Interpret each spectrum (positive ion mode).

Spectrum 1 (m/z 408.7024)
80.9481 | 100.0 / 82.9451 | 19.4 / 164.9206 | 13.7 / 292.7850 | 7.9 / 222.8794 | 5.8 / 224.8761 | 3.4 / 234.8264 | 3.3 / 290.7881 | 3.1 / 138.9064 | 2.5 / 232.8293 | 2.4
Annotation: Likely inorganic or metal-containing ion. (p = 0.80). RT 0.8 min.

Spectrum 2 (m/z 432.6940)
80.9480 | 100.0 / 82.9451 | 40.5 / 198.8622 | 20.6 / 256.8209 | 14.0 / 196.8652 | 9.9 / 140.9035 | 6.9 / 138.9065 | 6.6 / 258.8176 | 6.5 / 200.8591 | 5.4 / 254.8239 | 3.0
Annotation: Likely inorganic or metal-containing ion. (p = 0.80). RT 0.8 min.

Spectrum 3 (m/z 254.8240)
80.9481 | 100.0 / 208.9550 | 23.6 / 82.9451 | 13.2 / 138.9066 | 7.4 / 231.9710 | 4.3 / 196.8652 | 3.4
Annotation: Likely inorganic or metal-containing ion. (p = 0.80). RT 0.9 min.

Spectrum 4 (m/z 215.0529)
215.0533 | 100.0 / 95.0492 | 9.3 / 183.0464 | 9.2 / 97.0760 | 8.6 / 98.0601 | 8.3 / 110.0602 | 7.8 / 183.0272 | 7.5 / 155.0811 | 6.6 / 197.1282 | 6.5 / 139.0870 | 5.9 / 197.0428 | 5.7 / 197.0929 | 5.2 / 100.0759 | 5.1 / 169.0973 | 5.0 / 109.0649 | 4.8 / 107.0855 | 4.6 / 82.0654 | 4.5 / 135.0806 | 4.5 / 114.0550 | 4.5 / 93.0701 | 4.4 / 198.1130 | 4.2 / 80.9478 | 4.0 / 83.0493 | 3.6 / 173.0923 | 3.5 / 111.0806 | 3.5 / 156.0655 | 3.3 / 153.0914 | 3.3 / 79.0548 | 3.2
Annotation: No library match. No confident formula. Losses from the precursor: H2O to 197.0428, CH4O to 183.0272. Low-mass fragments fit 110.0602 C6H8NO+, 83.0493 C5H7O+. RT 0.9 min.

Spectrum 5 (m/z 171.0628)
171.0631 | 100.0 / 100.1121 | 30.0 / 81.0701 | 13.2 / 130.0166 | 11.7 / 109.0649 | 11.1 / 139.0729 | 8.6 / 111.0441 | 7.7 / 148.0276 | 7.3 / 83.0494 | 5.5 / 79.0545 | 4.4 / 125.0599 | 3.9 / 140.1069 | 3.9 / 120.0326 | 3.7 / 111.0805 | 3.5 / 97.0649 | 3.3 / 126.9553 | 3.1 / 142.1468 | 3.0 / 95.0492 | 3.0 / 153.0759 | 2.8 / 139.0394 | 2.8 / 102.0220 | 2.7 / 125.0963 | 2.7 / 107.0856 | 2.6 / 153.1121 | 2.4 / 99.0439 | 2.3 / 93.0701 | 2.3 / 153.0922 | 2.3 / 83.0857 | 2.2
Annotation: Ion formula probably C6H12NaO4+. The call may need more than this one scan. RT 0.9 min.

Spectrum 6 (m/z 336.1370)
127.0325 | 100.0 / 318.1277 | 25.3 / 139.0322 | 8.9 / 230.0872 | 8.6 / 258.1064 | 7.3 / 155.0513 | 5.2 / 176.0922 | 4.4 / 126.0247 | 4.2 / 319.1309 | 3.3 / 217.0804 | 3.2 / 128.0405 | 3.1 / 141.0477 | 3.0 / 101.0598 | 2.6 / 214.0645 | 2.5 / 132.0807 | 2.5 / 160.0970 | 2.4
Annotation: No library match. Ranked ion formulas (unconfirmed): C16H22N3O3S+ (score 0.62, explains 88%). Top candidate: [M+H]+ of C16H21N3O3S. Assuming C16H22N3O3S+: main product ions: 318.1277 C16H20N3O2S+, 258.1064 C14H16N3S+, 139.0322 C6H7N2S+, 127.0325 C5H7N2S+. RT 1.2 min.

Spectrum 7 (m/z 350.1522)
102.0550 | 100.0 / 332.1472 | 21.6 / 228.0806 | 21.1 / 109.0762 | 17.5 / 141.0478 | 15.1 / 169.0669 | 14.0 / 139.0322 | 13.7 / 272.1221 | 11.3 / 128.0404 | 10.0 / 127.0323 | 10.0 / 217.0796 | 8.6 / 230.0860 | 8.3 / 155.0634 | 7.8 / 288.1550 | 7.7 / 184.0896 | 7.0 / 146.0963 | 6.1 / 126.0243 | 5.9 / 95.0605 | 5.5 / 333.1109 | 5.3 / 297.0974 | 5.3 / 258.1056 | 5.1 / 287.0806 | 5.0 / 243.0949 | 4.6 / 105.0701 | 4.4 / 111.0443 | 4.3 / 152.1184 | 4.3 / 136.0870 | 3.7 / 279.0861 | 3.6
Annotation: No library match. No confident formula. Low-mass fragments fit 146.0963 C10H12N+, 109.0762 C6H9N2+, 102.0550 C4H8NO2+, 95.0605 C5H7N2+. RT 1.3 min.

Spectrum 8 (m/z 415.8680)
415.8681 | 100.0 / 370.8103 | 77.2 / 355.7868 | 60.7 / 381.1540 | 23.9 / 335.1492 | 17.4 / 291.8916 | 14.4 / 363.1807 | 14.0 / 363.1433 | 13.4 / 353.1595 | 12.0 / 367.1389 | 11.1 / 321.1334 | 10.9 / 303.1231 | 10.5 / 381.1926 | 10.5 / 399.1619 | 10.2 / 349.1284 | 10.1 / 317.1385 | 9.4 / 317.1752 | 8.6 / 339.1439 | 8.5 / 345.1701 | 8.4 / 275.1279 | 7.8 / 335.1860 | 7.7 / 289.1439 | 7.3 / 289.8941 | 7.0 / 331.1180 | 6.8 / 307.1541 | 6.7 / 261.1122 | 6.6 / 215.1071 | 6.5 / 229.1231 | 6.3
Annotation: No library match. No confident formula. Losses from the precursor: C2H7N to 370.8103. RT 6.2 min.

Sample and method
Source given for the study: environmental samples
MS platform: Q Exactive
Preparation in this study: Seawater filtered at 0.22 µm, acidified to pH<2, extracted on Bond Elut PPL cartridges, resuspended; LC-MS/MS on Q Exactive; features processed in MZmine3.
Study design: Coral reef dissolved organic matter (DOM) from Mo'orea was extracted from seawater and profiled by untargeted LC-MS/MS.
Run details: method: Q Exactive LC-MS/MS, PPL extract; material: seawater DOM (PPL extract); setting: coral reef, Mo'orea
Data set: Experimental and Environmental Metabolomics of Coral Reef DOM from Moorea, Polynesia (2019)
